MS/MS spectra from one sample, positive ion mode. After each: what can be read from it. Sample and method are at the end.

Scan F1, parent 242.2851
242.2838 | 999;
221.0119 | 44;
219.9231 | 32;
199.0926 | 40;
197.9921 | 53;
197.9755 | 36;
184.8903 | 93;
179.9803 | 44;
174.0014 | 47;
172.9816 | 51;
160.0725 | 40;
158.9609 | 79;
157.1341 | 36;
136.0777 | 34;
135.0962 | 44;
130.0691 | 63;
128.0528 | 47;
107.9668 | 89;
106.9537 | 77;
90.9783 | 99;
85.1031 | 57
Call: Ion formula probably C16H36N+. A better scan would help confirm this. tR 833 s.

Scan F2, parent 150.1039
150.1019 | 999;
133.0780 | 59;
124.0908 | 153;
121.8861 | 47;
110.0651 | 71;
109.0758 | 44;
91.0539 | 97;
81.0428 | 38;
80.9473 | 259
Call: Ion formula probably C8H12N3+. A better scan would help confirm this. tR 833 s.

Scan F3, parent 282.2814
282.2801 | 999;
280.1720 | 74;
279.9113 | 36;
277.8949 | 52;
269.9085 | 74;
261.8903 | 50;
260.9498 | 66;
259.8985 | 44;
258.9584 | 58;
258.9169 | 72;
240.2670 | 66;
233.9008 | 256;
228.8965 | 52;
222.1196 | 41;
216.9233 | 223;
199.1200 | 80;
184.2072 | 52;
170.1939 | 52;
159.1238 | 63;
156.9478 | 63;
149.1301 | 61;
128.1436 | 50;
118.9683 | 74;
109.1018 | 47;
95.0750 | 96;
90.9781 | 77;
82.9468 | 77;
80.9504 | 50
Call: Ion formula probably C18H36NO+. A better scan would help confirm this. tR 834 s.

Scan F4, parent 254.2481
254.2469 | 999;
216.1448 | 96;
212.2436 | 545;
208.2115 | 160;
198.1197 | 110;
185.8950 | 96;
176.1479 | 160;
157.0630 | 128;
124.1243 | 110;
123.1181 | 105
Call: Ion formula probably C16H32NO+. A better scan would help confirm this. tR 834 s.

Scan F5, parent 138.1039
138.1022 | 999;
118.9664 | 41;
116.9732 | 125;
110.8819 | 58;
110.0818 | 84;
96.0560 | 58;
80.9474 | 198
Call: Ion formula probably C7H12N3+. A better scan would help confirm this. tR 835 s.

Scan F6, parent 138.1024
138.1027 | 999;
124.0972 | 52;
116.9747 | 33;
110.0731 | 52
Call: Ion C7H12N3+, likely [M+H]+ of C7H11N3; structure open. tR 836 s.

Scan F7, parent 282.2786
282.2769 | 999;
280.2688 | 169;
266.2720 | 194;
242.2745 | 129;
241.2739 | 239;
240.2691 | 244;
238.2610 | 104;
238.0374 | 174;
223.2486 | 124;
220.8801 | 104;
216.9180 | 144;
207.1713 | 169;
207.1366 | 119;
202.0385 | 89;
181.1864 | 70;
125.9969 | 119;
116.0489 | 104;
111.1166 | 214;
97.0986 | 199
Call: Ion formula probably C18H36NO+. tR 837 s.

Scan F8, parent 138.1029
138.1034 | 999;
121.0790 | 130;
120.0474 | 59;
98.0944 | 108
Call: Ion formula probably C7H12N3+. tR 838 s.

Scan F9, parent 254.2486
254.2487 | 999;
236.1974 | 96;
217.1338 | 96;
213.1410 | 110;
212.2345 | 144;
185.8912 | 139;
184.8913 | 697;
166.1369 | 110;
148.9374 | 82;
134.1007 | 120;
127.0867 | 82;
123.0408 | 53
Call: Ion formula probably C16H32NO+. A better scan would help confirm this. tR 838 s.

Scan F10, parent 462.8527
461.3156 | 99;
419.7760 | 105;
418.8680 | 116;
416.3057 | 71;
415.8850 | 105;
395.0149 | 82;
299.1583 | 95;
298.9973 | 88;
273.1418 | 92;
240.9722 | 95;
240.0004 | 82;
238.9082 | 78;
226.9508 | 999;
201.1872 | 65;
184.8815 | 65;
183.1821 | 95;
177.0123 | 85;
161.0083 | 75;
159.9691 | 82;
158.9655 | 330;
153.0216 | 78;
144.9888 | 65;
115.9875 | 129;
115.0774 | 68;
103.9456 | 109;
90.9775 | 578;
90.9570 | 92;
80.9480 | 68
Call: Likely inorganic or metal-containing ion. A better scan would help confirm this. tR 839 s.

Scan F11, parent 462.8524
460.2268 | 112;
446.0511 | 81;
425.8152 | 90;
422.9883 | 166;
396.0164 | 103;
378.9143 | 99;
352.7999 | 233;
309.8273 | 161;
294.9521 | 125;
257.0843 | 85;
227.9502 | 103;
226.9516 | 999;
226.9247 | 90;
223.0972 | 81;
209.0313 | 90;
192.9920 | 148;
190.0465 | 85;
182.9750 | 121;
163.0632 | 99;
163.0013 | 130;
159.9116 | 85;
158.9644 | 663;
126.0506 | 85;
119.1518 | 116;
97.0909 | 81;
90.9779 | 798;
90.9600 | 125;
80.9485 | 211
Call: Likely inorganic or metal-containing ion. A better scan would help confirm this. tR 840 s.

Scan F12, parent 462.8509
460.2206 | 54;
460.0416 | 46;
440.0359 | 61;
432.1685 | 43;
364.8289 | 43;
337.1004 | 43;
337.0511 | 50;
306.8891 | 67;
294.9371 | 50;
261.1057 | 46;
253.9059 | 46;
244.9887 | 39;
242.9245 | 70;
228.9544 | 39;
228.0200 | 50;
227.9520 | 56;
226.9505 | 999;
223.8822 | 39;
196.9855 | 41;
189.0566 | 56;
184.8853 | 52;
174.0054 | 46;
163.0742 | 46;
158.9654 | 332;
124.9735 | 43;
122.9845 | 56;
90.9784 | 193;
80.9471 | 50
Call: Likely inorganic or metal-containing ion. tR 841 s.

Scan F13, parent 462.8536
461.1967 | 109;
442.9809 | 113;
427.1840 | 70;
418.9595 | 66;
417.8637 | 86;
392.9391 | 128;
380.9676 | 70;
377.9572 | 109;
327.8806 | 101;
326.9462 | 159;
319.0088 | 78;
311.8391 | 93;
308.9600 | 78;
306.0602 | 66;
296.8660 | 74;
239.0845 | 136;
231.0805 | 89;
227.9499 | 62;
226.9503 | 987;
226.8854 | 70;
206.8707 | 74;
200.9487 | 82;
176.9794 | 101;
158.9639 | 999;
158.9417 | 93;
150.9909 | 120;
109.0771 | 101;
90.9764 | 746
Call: Likely inorganic or metal-containing ion. A better scan would help confirm this. tR 842 s.

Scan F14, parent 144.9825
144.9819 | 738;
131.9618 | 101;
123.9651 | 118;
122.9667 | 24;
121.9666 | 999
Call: Likely inorganic or metal-containing ion. A better scan would help confirm this. tR 843 s.

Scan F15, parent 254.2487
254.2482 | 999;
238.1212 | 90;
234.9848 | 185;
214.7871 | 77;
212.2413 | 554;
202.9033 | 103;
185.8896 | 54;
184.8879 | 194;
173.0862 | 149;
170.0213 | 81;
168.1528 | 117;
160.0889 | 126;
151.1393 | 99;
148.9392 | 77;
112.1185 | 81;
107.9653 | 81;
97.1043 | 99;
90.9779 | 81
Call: Ion formula probably C16H32NO+. A better scan would help confirm this. Some main peaks are unassigned, so the spectrum may be mixed. tR 844 s.

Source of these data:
Source: Citrus sinensis
Mass spectrometer: maXis 4G
Preparation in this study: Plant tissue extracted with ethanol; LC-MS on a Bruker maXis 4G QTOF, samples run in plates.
Material: Roots
Genotype: rootstock: 897 (Cleo x Flying Dragon Trifoliate)
Health: Sick
Hlb disease rating: 4
Strain: Ruby Red
Data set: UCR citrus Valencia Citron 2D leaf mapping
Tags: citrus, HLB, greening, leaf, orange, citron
